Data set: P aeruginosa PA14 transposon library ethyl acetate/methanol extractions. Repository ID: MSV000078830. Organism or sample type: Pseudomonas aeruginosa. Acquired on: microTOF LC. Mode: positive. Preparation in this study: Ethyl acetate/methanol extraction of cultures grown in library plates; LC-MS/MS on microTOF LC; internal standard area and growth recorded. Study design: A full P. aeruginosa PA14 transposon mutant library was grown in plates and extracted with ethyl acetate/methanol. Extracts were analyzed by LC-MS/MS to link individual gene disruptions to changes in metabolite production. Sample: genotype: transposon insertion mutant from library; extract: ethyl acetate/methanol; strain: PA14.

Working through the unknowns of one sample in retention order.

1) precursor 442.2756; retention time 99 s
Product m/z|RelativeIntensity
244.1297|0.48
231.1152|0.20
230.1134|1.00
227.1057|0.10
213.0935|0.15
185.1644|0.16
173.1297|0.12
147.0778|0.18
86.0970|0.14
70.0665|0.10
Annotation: Tentative composition C25H36N3O4+. This spectrum alone may not be enough to confirm it.
Assigned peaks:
  244.1297 C10H18N3O4+
  230.1134 C9H16N3O4+
  227.1057 C15H15O2+
  213.0935 C14H13O2+
  185.1644 C10H21N2O+
  173.1297 C8H17N2O2+
  147.0778 C5H11N2O3+
  86.0970 C5H12N+
  70.0665 C4H8N+

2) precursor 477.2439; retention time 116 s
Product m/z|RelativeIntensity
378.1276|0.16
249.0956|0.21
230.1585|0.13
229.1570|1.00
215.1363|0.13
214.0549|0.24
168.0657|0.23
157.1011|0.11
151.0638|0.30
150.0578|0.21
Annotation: Ion C20H37N4O7S+, likely [M+H]+ of C20H36N4O7S; structure open. A better scan would help confirm this.
Assigned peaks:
  214.0549 C9H12NO3S+
  168.0657 C8H10NO3+
  157.1011 C12H13+
  150.0578 C5H12NO2S+

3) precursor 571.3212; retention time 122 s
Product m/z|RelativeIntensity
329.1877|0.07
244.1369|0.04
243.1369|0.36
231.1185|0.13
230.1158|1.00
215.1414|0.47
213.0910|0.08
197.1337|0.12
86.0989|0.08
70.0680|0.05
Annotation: Tentative composition C24H43N8O8+. This spectrum alone may not be enough to confirm it.
Assigned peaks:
  213.0910 C14H13O2+

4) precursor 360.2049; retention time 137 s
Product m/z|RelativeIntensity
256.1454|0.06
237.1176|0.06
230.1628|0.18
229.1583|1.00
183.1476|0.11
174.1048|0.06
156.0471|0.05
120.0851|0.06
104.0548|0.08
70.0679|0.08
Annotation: Tentative composition C17H30NO7+. This spectrum alone may not be enough to confirm it.
Assigned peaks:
  229.1583 C16H21O+

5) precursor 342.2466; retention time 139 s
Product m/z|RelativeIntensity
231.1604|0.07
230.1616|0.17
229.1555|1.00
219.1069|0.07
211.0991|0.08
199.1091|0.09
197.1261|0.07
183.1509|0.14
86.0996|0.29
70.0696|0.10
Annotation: Tentative composition C22H32NO2+. A better scan would help confirm this. Much of the strong signal is not assigned to this ion.

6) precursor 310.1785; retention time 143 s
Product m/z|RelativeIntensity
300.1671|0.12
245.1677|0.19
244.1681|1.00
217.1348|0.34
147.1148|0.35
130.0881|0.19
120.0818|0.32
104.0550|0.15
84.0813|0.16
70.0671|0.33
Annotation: Tentative composition C15H24N3O4+. This spectrum alone may not be enough to confirm it.
Assigned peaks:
  244.1681 C11H22N3O3+ (loss of C4H2O)
  217.1348 C13H17N2O+ (loss of C2H7NO3)
  130.0881 C6H12NO2+
  120.0818 C8H10N+
  84.0813 C5H10N+
Possible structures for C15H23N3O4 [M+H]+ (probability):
  Pro-Pro-Pro, O=C(O)C1CCCN1C(=O)C1CCCN1C(=O)C1CCCN1 (0.41)
  not listed (0.59)

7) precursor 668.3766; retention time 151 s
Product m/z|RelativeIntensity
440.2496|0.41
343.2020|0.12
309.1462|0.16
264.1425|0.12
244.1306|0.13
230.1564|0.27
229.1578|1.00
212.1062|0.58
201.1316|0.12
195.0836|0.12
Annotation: Tentative composition C29H50N9O9+. A better scan would help confirm this.
Assigned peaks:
  230.1564 C15H20NO+
  229.1578 C16H21O+
  212.1062 C14H14NO+

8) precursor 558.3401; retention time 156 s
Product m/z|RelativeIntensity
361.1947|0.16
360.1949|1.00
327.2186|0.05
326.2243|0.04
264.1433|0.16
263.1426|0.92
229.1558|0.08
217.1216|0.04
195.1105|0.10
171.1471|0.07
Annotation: Tentative composition C28H44N7O5+. Another ion of the same compound would help confirm this.
Assigned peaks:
  361.1947 C17H25N6O3+
  263.1426 C19H19O+
  229.1558 C11H21N2O3+

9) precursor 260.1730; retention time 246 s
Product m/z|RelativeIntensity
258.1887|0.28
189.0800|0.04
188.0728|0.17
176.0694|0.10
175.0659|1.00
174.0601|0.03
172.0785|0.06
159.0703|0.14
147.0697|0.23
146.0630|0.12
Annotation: Likely calcium adduct ion: CaC15H26N+. A better scan would help confirm this.

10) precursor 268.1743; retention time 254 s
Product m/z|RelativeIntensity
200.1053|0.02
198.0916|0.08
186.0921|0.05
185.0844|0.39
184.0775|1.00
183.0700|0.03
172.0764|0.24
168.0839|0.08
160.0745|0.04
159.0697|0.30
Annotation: Ion C18H22NO+, likely [M+H]+ of C18H21NO; structure open.
Assigned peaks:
  198.0916 C13H12NO+ (loss of C5H10)
  186.0921 C12H12NO+ (loss of C6H10)
  184.0775 C12H10NO+ (loss of C6H12)
  172.0764 C11H10NO+ (loss of C7H12)
Possible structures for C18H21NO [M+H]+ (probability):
  2-nona-3,6-dienyl-1H-quinolin-4-one, CCC=CCC=CCCc1cc(=O)c2ccccc2[nH]1 (0.12)
  CCCCC=C1CC1c1[nH]c2ccccc2c(=O)c1C (0.10)
  CCCC(C)=C1CC1c1[nH]c2ccccc2c(=O)c1C (0.07)
  CCCC=CC=CCCc1cc(=O)c2ccccc2[nH]1 (in silico) (0.03)
  not listed (0.68)

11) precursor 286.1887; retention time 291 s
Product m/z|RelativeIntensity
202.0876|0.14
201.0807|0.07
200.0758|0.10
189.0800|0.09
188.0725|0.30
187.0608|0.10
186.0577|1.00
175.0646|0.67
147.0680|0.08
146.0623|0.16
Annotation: Likely calcium adduct ion: CaC15H29NNa+.

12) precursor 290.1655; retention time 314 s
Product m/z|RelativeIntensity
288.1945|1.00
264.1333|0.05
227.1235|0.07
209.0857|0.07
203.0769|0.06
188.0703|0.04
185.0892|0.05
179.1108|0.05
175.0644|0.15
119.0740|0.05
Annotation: Tentative composition C14H20N5O2+. Much of the strong signal is not assigned to this ion.

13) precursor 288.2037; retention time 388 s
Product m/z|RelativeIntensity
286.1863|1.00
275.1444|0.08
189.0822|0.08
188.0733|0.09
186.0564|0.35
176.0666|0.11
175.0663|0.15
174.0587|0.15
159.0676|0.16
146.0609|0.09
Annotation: Likely calcium adduct ion: CaC17H30N+.

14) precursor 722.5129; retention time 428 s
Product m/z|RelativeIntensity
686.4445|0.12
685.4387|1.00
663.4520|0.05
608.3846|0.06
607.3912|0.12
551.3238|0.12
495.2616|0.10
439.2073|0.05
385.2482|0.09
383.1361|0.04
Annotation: Tentative composition C39H74NNaO7P+. Another ion of the same compound would help confirm this. Much of the strong signal is not assigned to this ion.

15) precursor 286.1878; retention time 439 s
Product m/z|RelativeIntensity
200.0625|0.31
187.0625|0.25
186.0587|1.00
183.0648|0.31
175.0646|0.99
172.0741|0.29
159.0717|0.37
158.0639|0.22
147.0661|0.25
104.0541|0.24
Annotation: Likely calcium adduct ion: CaC17H28N+. A better scan would help confirm this.

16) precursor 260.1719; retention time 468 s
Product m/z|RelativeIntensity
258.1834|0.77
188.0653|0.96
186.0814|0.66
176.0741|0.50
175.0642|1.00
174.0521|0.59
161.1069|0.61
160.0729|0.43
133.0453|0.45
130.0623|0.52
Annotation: Likely calcium adduct ion: CaC15H26N+. A better scan would help confirm this.

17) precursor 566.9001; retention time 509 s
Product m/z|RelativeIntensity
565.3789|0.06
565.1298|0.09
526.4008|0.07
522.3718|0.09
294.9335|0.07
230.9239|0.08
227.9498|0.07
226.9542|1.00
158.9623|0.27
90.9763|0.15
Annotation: Likely inorganic or metal-containing ion.

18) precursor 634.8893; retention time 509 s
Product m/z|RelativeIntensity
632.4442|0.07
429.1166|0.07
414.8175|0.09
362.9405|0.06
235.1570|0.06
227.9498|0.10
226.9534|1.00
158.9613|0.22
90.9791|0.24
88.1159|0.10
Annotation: Likely inorganic or metal-containing ion.
